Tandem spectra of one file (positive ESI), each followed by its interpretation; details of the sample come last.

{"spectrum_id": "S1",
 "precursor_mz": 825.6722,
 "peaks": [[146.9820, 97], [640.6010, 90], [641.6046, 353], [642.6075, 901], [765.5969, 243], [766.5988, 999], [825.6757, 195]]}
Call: Tentatively the lipid SM 41:1;O2 (C46H93N2O6P, [M+Na]+). The selected precursor is its M+2 isotope peak. RT = 23.9 min

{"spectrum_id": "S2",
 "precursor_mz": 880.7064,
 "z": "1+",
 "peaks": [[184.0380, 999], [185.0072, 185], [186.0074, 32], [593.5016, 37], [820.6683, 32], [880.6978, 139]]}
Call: Ion formula probably C52H97NO7P+. The selected precursor is its M+2 isotope peak. RT = 23.9 min

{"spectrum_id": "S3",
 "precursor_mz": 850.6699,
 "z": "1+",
 "peaks": [[184.0296, 115], [667.6873, 33], [790.7322, 514], [791.6653, 999, "C49H92O5P+ (loss of CHNO2)"]]}
Call: Ion formula probably C50H93NO7P+. A better scan would help confirm this. RT = 23.9 min

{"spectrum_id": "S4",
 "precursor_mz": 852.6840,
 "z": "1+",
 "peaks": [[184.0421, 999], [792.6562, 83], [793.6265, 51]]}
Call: Composition C50H95NO7P+; not identified further. A better scan would help confirm this. RT = 24.0 min

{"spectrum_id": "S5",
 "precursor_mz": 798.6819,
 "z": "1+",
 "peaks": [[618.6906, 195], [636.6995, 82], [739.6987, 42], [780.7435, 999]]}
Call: Composition C47H92NO8+; not identified further. A better scan would help confirm this. Much of the strong signal is not assigned to this ion. RT = 24.0 min

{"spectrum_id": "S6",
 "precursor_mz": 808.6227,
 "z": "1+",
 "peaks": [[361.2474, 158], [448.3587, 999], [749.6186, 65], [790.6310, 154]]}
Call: Composition C47H87NO7P+; not identified further. A better scan would help confirm this. RT = 24.2 min

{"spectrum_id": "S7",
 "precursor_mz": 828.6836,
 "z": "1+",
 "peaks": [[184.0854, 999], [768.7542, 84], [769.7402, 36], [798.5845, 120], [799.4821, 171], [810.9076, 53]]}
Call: Ion formula probably C48H95NO7P+. A better scan would help confirm this. RT = 24.2 min

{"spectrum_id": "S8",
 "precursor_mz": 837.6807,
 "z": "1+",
 "peaks": [[146.9820, 106, "C2H5NaO4P+"], [654.6170, 999], [778.6089, 442, "C44H86NNaO6P+ (loss of C3H9N)"], [837.6830, 35, "precursor"]]}
Call: Probably SM 42:1;O2, C47H95N2O6P, as [M+Na]+. RT = 24.3 min

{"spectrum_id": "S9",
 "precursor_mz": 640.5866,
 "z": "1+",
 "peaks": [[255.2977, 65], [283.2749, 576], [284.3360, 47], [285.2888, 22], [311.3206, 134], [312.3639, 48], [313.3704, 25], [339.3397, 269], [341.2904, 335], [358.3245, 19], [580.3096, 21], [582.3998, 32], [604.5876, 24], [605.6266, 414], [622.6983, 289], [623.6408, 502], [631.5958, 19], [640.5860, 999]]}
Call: Ion formula probably C39H78NO5+. A better scan would help confirm this. Much of the strong signal is not assigned to this ion. RT = 24.4 min

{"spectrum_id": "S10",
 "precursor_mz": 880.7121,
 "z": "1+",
 "peaks": [[184.0126, 999], [592.5145, 33], [697.5987, 49], [820.6454, 104], [821.6650, 157, "C49H92NO6P+•"], [850.4357, 46], [862.7419, 89], [880.7125, 500, "precursor"]]}
Call: Probably PC O-44:4, C52H98NO7P, as [M+H]+. A better scan would help confirm this. RT = 24.4 min

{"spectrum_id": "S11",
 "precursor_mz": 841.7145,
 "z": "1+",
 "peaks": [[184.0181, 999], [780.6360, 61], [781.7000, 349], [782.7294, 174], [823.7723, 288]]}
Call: Ion formula probably C49H98N2O6P+. A better scan would help confirm this. RT = 24.4 min

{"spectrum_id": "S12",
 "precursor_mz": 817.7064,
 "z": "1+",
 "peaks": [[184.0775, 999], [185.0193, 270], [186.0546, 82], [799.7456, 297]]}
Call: Ion formula probably C47H96N2O6P+. The selected precursor is its M+2 isotope peak. RT = 24.5 min

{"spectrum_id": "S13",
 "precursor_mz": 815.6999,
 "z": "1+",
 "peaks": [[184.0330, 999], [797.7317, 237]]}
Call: Composition C47H96N2O6P+; not identified further. Much of the strong signal is not assigned to this ion. RT = 24.6 min

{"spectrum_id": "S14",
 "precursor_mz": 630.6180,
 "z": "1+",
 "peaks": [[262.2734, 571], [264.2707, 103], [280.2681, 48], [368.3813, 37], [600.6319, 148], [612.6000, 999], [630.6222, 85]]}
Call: Ion formula probably C42H80NO2+. A better scan would help confirm this. RT = 24.6 min

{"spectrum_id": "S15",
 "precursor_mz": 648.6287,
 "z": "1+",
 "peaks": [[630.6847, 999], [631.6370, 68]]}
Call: Ion formula probably C42H82NO3+. Much of the strong signal is not assigned to this ion. RT = 24.7 min

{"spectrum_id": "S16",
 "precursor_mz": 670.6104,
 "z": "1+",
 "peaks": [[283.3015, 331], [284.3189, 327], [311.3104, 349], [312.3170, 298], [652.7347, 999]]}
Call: Composition C42H81NNaO3+; not identified further. Another ion of the same compound would help confirm this. RT = 24.7 min

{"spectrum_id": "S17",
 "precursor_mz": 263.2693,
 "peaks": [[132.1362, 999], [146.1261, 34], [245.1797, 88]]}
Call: Ion formula probably C14H35N2O2+. A better scan would help confirm this. Much of the strong signal is not assigned to this ion. RT = 24.7 min

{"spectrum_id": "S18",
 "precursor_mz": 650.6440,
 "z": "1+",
 "peaks": [[266.2848, 205, "C18H36N+"], [268.3003, 34], [284.2955, 395, "C18H38NO+"], [302.3059, 74, "C18H40NO2+"], [366.3740, 31], [614.6248, 74, "C42H80NO+ (loss of 2 H2O)"], [632.6353, 999, "C42H82NO2+ (loss of H2O)"]]}
Call: Tentatively the lipid Cer 42:1;O2 (C42H83NO3, [M+H]+). RT = 24.8 min

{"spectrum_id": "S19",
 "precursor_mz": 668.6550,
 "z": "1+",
 "peaks": [[95.0854, 45, "C7H11+"], [109.1013, 31], [252.2688, 56, "C17H34N+"], [264.2689, 429, "C18H34N+"], [265.2530, 150, "C18H33O+"], [270.2792, 31], [282.2796, 653, "C18H36NO+"], [283.2636, 716, "C18H35O2+"], [300.2901, 649, "C18H38NO2+"], [311.2948, 720, "C20H39O2+"], [318.3005, 250, "C18H40NO3+"], [368.3891, 209, "C24H50NO+"], [632.6351, 224, "C42H82NO2+ (loss of 2 H2O)"], [650.6451, 999, "C42H84NO3+ (loss of H2O)"]]}
Call: Probably Cer 42:0;O3, C42H85NO4, as [M+H]+. RT = 24.9 min

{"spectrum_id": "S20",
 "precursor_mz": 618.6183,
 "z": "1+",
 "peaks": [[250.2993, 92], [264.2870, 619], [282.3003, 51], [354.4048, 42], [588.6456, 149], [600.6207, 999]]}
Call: Likely inorganic or metal-containing ion. A better scan would help confirm this. RT = 25.0 min

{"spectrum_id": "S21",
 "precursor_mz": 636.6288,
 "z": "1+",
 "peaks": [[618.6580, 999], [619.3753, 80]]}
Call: Ion formula probably C41H82NO3+. Another ion of the same compound would help confirm this. Much of the strong signal is not assigned to this ion. RT = 25.0 min

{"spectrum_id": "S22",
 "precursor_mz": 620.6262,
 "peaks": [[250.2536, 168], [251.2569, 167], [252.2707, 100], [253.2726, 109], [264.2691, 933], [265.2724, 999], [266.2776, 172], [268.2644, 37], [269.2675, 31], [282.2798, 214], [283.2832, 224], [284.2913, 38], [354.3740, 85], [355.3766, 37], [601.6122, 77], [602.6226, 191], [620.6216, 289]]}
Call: Ion formula probably C41H80NO2+. The selected precursor is its M+2 isotope peak. RT = 25.0 min

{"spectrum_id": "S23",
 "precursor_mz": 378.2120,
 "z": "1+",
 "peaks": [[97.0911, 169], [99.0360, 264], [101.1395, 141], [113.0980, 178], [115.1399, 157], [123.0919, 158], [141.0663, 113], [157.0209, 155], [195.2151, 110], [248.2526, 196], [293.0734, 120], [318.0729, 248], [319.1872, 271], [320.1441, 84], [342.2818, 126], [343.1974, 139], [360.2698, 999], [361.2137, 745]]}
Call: Ion formula probably C17H32NO8+. A better scan would help confirm this. RT = 25.1 min

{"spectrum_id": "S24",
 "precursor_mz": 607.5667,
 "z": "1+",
 "peaks": [[95.0854, 299, "C7H11+"], [96.0888, 11], [97.1011, 163, "C7H13+"], [109.1012, 227, "C8H13+"], [110.1046, 9], [111.1168, 102, "C8H15+"], [123.1170, 143, "C9H15+"], [125.1327, 23, "C9H17+"], [137.1328, 80, "C10H17+"], [151.1484, 34, "C11H19+"], [165.1642, 15, "C12H21+"], [179.1799, 13, "C13H23+"], [193.1958, 11], [249.2582, 43, "C18H33+"], [267.2687, 150, "C18H35O+"], [268.2726, 20], [607.5667, 999, "precursor"]]}
Call: Composition C39H75O4+; not identified further. Likely class: Glycerolipids. RT = 25.1 min

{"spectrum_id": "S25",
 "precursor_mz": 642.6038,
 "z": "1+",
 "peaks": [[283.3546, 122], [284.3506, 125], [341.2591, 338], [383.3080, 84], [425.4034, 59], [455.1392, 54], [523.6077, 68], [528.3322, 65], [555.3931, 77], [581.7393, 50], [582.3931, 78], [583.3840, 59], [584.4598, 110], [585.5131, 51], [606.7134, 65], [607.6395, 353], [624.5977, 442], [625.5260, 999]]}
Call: Ion formula probably C39H80NO5+. A better scan would help confirm this. RT = 25.1 min

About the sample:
MS platform: LTQ Velos ETD
Method: LC-MS/MS lipidomics positive mode
Run type: pooled QC
Data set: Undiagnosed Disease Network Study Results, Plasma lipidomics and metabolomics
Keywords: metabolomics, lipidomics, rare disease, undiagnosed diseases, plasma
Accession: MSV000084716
